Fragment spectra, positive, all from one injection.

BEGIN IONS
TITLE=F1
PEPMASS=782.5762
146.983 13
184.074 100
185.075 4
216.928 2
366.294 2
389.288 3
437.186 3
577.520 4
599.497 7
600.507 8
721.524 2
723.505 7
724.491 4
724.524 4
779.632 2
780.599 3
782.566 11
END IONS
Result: Probably PC 36:4, C44H80NO8P, as [M+H]+. (p = 0.75). RT 2638 s.
Peak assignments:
  146.983: C4H4O4P+
  724.524: C41H75NO7P+
  782.566: precursor

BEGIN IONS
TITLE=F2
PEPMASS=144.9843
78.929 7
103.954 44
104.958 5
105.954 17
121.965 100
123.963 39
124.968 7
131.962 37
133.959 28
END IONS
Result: Likely inorganic or metal-containing ion. (p = 0.80). RT 2354 s.

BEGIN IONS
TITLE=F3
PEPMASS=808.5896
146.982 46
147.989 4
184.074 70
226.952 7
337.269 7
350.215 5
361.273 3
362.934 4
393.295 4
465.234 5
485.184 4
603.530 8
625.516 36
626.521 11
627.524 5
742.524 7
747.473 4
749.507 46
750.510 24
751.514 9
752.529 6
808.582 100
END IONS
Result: Probably PC 38:5, C46H82NO8P, as [M+H]+. (p = 0.88). RT 2449 s.
Peak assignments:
  146.982: C4H4O4P+
  337.269: C21H37O3+
  361.273: C23H37O3+
  749.507: C43H74O8P+
  750.510: C42H73NO8P+
  808.582: precursor

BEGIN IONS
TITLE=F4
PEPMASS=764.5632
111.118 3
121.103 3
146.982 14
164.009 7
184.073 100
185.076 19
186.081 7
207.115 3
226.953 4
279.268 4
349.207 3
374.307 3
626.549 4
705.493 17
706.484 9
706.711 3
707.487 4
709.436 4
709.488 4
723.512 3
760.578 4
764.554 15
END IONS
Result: Tentative composition C42H80NNaO7P+. (p = 0.64). RT 2441 s.

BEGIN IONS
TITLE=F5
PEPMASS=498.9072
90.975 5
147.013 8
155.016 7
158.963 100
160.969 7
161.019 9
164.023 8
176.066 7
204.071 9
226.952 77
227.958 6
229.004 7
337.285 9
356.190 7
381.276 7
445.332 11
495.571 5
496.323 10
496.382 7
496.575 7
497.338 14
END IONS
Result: Likely inorganic or metal-containing ion. (p = 0.80). RT 2732 s.

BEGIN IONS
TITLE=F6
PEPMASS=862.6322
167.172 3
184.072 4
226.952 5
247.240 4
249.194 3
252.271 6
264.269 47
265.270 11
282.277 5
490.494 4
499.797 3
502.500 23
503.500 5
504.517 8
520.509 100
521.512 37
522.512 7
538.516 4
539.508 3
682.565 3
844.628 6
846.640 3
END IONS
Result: Tentatively the lipid Hex2Cer 34:1;O2 (C46H87NO13, [M+H]+). This scan alone may not settle the call. (p = 0.57). RT 2550 s.
Peak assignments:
  252.271: C17H34N+
  264.269: C18H34N+
  282.277: C18H36NO+
  502.500: C34H64NO+
  504.517: C34H66NO+
  520.509: C34H66NO2+

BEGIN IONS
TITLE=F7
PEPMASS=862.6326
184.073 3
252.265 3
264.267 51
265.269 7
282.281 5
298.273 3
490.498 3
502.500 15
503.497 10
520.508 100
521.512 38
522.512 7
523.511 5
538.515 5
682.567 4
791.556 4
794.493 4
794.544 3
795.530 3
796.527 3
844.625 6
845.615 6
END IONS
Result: Tentatively the lipid Hex2Cer 34:1;O2 (C46H87NO13, [M+H]+). This scan alone may not settle the call. (p = 0.52). RT 2575 s.
Peak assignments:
  264.267: C18H34N+
  282.281: C18H36NO+
  502.500: C34H64NO+
  520.508: C34H66NO2+
  523.511: C34H67O3+
  538.515: C34H68NO3+

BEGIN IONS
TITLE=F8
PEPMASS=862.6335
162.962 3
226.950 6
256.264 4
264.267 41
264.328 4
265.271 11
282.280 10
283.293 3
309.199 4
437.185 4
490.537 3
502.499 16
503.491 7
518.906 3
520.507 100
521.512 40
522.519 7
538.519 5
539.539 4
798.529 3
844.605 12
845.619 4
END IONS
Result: Tentatively the lipid Hex2Cer 34:1;O2 (C46H87NO13, [M+H]+). This scan alone may not settle the call. (p = 0.53). RT 2645 s.
Peak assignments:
  264.267: C18H34N+
  282.280: C18H36NO+
  502.499: C34H64NO+
  520.507: C34H66NO2+
  522.519: C34H68NO2+
  538.519: C34H68NO3+
  539.539: C35H71O3+
  844.605: C46H86NO12+

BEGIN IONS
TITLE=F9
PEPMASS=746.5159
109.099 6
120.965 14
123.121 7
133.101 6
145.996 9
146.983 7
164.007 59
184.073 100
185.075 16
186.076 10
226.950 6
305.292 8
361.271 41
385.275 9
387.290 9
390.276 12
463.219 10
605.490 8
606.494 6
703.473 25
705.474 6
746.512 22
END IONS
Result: Tentative composition C41H74NNaO7P+. Likely class: Glycerophospholipids. This ion alone may not settle the call. (p = 0.90). RT 2393 s.
Peak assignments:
  133.101: C10H13+
  145.996: C2H6NNaO3P+
  164.007: C2H8NNaO4P+
  463.219: C23H37NaO6P+
  703.473: C39H69NaO7P+
  705.474: C39H71NaO7P+
  746.512: precursor

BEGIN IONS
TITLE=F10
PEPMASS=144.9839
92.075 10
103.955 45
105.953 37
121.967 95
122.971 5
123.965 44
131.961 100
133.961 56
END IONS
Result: Likely inorganic or metal-containing ion. (p = 0.80). RT 2413 s.

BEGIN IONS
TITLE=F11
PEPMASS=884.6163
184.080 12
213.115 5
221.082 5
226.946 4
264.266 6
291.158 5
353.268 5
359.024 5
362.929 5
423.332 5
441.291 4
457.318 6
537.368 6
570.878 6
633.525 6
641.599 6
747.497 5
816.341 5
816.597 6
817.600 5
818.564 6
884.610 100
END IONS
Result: Probably Hex2Cer 34:1;O2, C46H87NO13, as [M+Na]+. This ion alone may not settle the call. (p = 0.78). RT 2520 s.
Peak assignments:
  184.080: C5H14NO6+
  423.332: C22H47O7+
  457.318: C25H45O7+
  537.368: C29H54NaO7+
  747.497: C43H71O10+
  884.610: precursor

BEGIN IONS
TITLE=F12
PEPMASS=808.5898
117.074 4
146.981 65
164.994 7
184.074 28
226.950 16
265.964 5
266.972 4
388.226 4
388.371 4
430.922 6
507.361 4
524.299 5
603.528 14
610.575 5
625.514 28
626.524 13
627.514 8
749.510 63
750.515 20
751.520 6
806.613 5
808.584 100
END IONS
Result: Tentative composition C44H84NNaO8P+. This scan alone may not settle the call. (p = 0.79). RT 2740 s.
Peak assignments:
  146.981: C2H5NaO4P+
  610.575: C38H76NO4+
  749.510: C41H75NaO8P+
  808.584: precursor

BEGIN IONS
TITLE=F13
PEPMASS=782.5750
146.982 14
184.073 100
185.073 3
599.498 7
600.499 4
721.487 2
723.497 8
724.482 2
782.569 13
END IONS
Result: Tentative composition C42H82NNaO8P+. This scan alone may not settle the call. (p = 0.75). RT 2350 s.
Peak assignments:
  146.982: C2H5NaO4P+
  723.497: C39H73NaO8P+
  782.569: precursor

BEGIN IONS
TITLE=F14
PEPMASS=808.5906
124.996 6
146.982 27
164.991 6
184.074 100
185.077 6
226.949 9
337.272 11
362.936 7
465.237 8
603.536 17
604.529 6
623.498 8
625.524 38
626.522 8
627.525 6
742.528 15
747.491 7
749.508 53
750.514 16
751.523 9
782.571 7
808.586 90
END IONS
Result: Tentative composition C46H83NO8P+. Likely class: Glycerophospholipids. This scan alone may not settle the call. (p = 0.73). RT 2341 s.
Peak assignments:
  146.982: C4H4O4P+
  337.272: C21H37O3+
  465.237: C25H38O6P+
  603.536: C39H71O4+
  604.529: C38H70NO4+
  749.508: C43H74O8P+
  751.523: C43H76O8P+
  782.571: C44H81NO8P+
  808.586: precursor

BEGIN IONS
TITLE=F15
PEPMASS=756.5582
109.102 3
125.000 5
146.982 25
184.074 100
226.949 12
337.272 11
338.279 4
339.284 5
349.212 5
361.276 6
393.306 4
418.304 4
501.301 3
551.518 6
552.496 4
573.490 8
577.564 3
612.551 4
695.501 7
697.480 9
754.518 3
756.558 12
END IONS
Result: Ion C42H79NO8P+, likely [M+H]+ of C42H78NO8P; structure open. Likely class: Glycerophospholipids. (p = 0.83). RT 2448 s.
Peak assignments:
  125.000: C2H6O4P+
  146.982: C4H4O4P+
  337.272: C21H37O3+
  338.279: C17H41NO3P+
  551.518: C39H67O+
  573.490: C37H65O4+
  695.501: C40H72O7P+
  697.480: C39H70O8P+
  756.558: precursor

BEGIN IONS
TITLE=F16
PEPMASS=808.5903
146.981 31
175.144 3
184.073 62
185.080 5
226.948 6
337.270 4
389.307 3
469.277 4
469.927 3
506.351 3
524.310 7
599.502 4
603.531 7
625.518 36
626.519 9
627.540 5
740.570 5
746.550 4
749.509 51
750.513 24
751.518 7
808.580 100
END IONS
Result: Probably PC 38:5, C46H82NO8P, as [M+H]+. This scan alone may not settle the call. (p = 0.71). RT 2554 s.
Peak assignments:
  185.080: C9H13O4+
  337.270: C21H37O3+
  524.310: C28H47NO6P+
  599.502: C39H67O4+
  749.509: C43H74O8P+
  808.580: precursor

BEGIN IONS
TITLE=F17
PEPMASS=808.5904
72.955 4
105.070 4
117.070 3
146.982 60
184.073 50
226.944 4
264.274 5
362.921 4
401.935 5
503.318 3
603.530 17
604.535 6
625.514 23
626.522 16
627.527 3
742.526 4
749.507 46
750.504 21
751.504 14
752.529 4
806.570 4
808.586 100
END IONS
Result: Tentatively the lipid PC 36:2 (C44H84NO8P, [M+Na]+). (p = 0.58). RT 2601 s.
Peak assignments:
  105.070: C8H9+
  117.070: C9H9+
  146.982: C2H5NaO4P+
  749.507: C41H75NaO8P+
  750.504: C40H74NNaO8P+
  808.586: precursor

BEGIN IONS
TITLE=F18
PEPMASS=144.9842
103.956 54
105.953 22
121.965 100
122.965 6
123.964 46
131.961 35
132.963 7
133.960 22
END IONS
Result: Likely inorganic or metal-containing ion. (p = 0.80). RT 2322 s.

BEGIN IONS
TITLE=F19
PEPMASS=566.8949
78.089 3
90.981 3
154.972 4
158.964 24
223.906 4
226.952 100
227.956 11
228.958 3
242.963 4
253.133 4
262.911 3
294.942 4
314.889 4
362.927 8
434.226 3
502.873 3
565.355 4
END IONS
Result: Likely inorganic or metal-containing ion. (p = 0.80). RT 2746 s.

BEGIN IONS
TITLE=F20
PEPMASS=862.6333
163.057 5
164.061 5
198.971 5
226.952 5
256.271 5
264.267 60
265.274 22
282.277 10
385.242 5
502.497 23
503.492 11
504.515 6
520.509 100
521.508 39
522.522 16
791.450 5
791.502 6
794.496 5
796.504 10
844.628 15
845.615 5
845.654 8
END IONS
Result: Tentatively the lipid Hex2Cer 34:1;O2 (C46H87NO13, [M+H]+). This scan alone may not settle the call. (p = 0.55). RT 2668 s.
Peak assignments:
  198.971: C3H3O10+
  264.267: C18H34N+
  282.277: C18H36NO+
  385.242: C17H37O9+
  502.497: C34H64NO+
  504.515: C34H66NO+
  520.509: C34H66NO2+
  522.522: C34H68NO2+

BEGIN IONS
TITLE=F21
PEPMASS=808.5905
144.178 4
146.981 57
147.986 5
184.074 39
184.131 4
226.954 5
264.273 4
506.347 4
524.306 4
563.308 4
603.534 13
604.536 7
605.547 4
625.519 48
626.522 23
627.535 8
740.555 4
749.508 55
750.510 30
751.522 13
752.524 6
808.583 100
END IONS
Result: Tentative composition C44H84NNaO8P+. Likely class: Glycerophospholipids. This scan alone may not settle the call. (p = 0.81). RT 2623 s.
Peak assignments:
  146.981: C2H5NaO4P+
  524.306: C26H48NNaO6P+
  749.508: C41H75NaO8P+
  750.510: C40H74NNaO8P+
  751.522: C41H77NaO8P+
  808.583: precursor

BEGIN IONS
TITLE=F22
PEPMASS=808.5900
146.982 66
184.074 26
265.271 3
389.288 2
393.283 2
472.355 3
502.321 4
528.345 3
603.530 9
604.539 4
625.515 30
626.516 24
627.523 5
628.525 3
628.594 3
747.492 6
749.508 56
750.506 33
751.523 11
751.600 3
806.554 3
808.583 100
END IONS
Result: Ion formula C44H84NNaO8P+; adduct and structure open. Likely class: Glycerophospholipids. (p = 0.95). RT 2671 s.
Peak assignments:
  146.982: C2H5NaO4P+
  502.321: C24H50NNaO6P+
  749.508: C41H75NaO8P+
  750.506: C40H74NNaO8P+
  751.523: C41H77NaO8P+
  808.583: precursor

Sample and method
Species: Homo sapiens
Instrument: maXis
This injection: material: sputum; clinical group: cystic fibrosis; method: maXis instrument, HPLC
Project: CF sputum HPLC CF v non-CF maxis
Tags: Cystic Fibrosis
